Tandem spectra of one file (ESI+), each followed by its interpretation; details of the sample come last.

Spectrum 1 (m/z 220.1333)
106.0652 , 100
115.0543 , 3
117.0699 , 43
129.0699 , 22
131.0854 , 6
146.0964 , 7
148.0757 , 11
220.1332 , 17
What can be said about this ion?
Likely formula C13H17NO2 ([M+H]+, ion C13H18NO2+). Estimated probability 0.72. Observed at 9.6 min.
Assigned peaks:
  220.1332 C13H18NO2+ precursor
  148.0757 C9H10NO+ (loss of C4H8O)
  146.0964 C10H12N+ (loss of C3H6O2)
  131.0854 C10H11+ (loss of C3H7NO2)
  129.0699 C10H9+ (loss of C3H9NO2)
  117.0699 C9H9+ (loss of C4H9NO2)
  106.0652 C7H8N+ (loss of C6H10O2)

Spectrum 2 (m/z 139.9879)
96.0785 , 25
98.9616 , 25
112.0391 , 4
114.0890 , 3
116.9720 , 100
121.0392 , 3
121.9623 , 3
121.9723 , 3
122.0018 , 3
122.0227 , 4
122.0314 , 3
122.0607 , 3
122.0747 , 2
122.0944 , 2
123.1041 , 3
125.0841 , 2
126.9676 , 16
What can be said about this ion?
Likely inorganic or metal-containing ion. Estimated probability 0.80. Observed at 9.7 min.

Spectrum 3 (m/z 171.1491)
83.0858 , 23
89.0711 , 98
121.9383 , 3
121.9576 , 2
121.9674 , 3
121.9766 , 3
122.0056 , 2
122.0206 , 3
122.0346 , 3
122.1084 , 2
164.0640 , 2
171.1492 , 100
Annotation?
Likely formula C9H18N2O ([M+H]+, ion C9H19N2O+). Estimated probability 0.76. Observed at 9.8 min.
Assigned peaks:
  171.1492 C9H19N2O+ precursor
  89.0711 C3H9N2O+ (loss of C6H10)
  83.0858 C6H11+ (loss of C3H8N2O)

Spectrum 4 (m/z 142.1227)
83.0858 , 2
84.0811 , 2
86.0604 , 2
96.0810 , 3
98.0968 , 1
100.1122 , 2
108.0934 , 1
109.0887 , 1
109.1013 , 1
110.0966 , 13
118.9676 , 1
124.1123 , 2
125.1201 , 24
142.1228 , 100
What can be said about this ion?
Likely formula C8H15NO ([M+H]+, ion C8H16NO+). Estimated probability 0.87. Observed at 10.0 min.
Assigned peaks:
  142.1228 C8H16NO+ precursor
  124.1123 C8H14N+ (loss of H2O)
  110.0966 C7H12N+ (loss of CH4O)
  100.1122 C6H14N+ (loss of C2H2O)
  96.0810 C6H10N+ (loss of C2H6O)
  86.0604 C4H8NO+ (loss of C4H8)
  84.0811 C5H10N+ (loss of C3H6O)
  83.0858 C6H11+ (loss of C2H5NO)
Structure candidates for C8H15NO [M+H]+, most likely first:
  0.17 2,2,4,4-tetramethyl-1-oxido-3H-pyrrol-1-ium, CC1(C)C=[N+]([O-])C(C)(C)C1
  0.05 N-(2,2,4,4-tetramethylcyclobutylidene)hydroxylamine, CC1(C)CC(C)(C)C1=NO
  0.04 N-(2,2,3,3-tetramethylcyclobutylidene)hydroxylamine, CC1(C)CC(=NO)C1(C)C
  0.03 2,2,3,5-tetramethyl-1-oxido-3,4-dihydropyrrol-1-ium, CC1=[N+]([O-])C(C)(C)C(C)C1
  0.71 something else

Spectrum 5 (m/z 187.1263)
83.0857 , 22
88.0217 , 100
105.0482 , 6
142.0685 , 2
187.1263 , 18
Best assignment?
[M+H]+ of C9H18N2S, probably 3-cyclohexyl-1,1-dimethylthiourea, CN(C)C(=S)NC1CCCCC1. Estimated probability 0.76. Observed at 10.2 min.
Assigned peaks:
  187.1263 C9H19N2S+ precursor
  105.0482 C3H9N2S+ (loss of C6H10)
  88.0217 C3H6NS+ (loss of C6H13N)
  83.0857 C6H11+ (*C1CCCCC1)
Structure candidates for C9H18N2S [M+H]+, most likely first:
  0.76 3-cyclohexyl-1,1-dimethylthiourea, CN(C)C(=S)NC1CCCCC1
  0.24 something else

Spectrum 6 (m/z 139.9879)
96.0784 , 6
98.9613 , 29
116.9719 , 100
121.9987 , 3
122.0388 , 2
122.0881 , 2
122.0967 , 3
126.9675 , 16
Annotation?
Likely inorganic or metal-containing ion. Estimated probability 0.80. Observed at 10.3 min.

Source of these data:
Mass spectrometer: LTQ Orbitrap Velos (Thermo Scientific)
This injection: extract: ethanol/water; run type: standard
Data set: MetaboLights MTBLS38 - GNPS "Metabolite Standards for the development and validation of MassCascade"
Tags: reference compound
